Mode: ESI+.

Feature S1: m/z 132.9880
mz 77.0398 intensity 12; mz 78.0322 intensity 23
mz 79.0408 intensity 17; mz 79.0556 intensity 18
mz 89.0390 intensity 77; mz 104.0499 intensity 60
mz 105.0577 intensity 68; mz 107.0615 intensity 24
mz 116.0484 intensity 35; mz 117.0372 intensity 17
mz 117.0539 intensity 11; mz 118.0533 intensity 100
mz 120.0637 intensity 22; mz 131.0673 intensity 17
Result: No confident formula. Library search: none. Retention 2.8 min.

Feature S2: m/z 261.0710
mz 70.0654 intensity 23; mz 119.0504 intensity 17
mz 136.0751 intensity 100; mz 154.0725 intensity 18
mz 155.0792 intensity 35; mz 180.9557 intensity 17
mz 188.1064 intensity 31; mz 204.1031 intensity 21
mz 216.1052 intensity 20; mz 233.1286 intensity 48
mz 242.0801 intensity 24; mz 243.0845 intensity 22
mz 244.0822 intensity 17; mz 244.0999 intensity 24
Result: Small ions: 70.0654 C4H8N+. No confident formula. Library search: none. Retention 2.8 min.

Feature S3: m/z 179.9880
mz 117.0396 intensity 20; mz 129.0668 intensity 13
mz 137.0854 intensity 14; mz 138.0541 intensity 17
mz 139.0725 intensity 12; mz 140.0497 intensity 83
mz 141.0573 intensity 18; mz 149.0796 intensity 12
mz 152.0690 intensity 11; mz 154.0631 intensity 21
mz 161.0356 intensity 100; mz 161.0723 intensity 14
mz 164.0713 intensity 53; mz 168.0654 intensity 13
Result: No confident formula. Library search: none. Retention 2.9 min.

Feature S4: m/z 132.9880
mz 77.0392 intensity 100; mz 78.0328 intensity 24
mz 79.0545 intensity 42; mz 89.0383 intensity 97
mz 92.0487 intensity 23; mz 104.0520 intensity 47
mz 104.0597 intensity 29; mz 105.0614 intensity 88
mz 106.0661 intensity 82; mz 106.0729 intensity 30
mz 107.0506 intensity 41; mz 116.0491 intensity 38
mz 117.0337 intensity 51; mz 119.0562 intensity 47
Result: No confident formula. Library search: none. Retention 2.8 min.

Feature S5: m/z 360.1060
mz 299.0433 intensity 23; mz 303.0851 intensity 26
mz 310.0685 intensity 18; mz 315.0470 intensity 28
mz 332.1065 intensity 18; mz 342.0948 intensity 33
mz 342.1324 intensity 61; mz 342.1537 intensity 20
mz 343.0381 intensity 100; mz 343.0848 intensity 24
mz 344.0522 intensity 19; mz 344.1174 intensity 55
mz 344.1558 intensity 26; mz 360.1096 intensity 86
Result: Precursor loses H2O to 342.0948, C2H7N to 315.0470. No confident formula. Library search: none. Retention 2.9 min.

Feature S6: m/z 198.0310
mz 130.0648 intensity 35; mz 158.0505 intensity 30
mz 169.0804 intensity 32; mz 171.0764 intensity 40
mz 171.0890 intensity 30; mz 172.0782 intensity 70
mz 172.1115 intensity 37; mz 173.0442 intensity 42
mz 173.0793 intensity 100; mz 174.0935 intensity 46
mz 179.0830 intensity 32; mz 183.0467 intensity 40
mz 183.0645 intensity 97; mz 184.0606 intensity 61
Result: Small ions: 130.0648 C9H8N+. No confident formula. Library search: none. Retention 2.8 min.

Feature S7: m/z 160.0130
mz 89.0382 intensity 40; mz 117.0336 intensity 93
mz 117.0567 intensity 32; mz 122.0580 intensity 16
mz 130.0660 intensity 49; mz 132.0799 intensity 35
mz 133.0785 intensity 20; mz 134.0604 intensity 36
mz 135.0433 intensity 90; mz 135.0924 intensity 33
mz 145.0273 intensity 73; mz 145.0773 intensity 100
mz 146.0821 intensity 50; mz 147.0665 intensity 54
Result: Small ions: 89.0382 C7H5+. No confident formula. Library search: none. Retention 2.8 min.

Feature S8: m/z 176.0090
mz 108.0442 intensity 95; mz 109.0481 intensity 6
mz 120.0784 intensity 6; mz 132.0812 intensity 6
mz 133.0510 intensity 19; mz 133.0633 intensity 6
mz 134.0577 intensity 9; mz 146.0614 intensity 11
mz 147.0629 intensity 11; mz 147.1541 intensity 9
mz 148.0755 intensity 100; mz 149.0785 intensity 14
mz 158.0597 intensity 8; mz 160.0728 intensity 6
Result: No confident formula. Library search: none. Retention 2.8 min.

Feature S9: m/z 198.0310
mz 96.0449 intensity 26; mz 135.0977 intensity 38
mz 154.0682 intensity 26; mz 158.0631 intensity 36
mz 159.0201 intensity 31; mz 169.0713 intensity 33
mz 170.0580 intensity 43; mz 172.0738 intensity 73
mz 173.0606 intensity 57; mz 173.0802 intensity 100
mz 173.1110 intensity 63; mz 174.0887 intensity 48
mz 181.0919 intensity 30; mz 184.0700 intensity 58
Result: Small ions: 96.0449 C5H6NO+. No confident formula. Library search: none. Retention 2.8 min.

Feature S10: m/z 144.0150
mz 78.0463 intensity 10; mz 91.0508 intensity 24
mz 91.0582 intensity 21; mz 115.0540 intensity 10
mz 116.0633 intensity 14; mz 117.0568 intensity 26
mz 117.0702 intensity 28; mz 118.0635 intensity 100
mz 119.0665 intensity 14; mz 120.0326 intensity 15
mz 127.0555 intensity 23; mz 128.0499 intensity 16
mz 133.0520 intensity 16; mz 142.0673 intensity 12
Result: No confident formula. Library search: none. Retention 2.7 min.

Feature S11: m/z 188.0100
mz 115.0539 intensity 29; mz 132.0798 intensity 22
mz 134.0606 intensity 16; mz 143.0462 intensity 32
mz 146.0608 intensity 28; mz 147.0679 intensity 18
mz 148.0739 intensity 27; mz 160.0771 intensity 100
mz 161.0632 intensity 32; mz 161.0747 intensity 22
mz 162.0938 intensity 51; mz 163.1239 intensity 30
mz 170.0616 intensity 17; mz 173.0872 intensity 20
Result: No confident formula. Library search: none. Retention 2.9 min.

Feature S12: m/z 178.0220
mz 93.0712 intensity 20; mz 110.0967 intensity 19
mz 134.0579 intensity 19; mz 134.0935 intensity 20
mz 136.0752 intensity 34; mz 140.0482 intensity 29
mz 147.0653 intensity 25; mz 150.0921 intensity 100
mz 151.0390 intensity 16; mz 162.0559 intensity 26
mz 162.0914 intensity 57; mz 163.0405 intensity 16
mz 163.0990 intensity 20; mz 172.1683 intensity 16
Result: No confident formula. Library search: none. Retention 2.9 min.

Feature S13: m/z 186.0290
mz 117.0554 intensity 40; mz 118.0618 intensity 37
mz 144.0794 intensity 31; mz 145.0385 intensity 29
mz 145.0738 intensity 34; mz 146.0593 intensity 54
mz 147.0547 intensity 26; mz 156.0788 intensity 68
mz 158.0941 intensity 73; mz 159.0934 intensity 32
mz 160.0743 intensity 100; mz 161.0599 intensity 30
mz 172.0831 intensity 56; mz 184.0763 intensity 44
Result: No confident formula. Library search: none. Retention 2.7 min.

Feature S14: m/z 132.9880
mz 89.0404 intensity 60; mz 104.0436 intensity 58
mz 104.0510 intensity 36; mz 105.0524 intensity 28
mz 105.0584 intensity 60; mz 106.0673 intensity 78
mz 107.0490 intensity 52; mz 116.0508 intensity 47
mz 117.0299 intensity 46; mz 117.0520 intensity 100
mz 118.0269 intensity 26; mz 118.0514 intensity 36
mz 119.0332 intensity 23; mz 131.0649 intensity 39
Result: No confident formula. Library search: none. Retention 2.8 min.

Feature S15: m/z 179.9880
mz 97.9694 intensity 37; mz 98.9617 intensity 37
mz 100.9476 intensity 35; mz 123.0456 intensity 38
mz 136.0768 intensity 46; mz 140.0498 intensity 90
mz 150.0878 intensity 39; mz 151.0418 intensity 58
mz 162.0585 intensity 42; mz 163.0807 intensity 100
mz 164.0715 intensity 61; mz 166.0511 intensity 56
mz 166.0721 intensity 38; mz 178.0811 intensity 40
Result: No confident formula. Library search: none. Retention 2.8 min.

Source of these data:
Organism or sample type: Lecanicillium psalliotae
MS platform: Xevo TQ MS
Sample: medium: coffee; strain: H35
Data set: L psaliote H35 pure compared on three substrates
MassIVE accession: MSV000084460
